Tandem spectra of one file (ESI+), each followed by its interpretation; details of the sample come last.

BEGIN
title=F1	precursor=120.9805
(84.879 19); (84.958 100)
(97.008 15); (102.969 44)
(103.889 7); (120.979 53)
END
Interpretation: Likely calcium adduct ion: CaCH5O4+. A better scan would help confirm this. Confidence 0.79. Elutes at 249 s.

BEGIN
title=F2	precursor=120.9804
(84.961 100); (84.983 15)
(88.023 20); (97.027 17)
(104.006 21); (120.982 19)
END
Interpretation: Likely calcium adduct ion: CaCH5O4+. Confidence 0.80. Elutes at 251 s.

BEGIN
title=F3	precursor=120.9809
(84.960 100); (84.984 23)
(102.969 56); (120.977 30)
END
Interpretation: Likely calcium adduct ion: CaCH5O4+. A better scan would help confirm this. Confidence 0.79. Elutes at 252 s.

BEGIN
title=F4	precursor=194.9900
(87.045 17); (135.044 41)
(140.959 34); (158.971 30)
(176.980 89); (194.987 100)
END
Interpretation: Losses from the precursor: H2O to 176.980, 3 H2O to 140.959. Elutes at 252 s.

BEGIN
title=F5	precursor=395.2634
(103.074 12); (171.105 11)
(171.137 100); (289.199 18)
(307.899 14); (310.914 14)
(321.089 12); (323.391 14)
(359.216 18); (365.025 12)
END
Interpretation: Ion C20H35N4O4+, likely [M+H]+ of C20H34N4O4; structure open. A better scan would help confirm this. Confidence 0.72. Elutes at 271 s.
Ranked candidates for C20H34N4O4 [M+H]+: CCCCCCCCCCCC(=O)NCC(=O)NC(Cc1cnc[nH]1)C(=O)O, p=27%; CCCCCCCC(=O)NC(C(=O)NC(Cc1cnc[nH]1)C(=O)O)C(C)CC (in silico), p=4%; none of these, p=69%

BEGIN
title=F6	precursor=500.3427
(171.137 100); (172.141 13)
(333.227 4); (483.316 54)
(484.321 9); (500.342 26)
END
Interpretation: Tentative composition C23H50NO10+. Confidence 0.57. Elutes at 275 s.
Assigned peaks: 500.342 C23H50NO10+ (precursor); 483.316 C23H47O10+ (loss of NH3); 171.137 C10H19O2+

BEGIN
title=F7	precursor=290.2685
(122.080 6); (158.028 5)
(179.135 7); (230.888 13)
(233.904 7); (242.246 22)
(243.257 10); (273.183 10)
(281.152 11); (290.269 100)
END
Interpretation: Ion formula C16H36NO3+; adduct and structure open. A better scan would help confirm this. Elutes at 285 s.

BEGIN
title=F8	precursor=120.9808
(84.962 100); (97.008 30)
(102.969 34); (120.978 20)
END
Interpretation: Likely inorganic or metal-containing ion. Confidence 0.80. Elutes at 309 s.

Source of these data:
Species: Homo sapiens
Acquired on: maXis
Preparation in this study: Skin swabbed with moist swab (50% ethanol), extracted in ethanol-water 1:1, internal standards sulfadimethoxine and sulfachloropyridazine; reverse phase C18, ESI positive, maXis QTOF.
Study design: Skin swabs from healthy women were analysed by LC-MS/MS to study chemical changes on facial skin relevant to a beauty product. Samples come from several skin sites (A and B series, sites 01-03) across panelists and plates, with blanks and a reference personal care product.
Material: facial skin swab
Method: C18 reverse phase, ESI positive, maXis
Clinical group: healthy
Extract: ethanol-water 1:1
Title: Shiseido skin samples
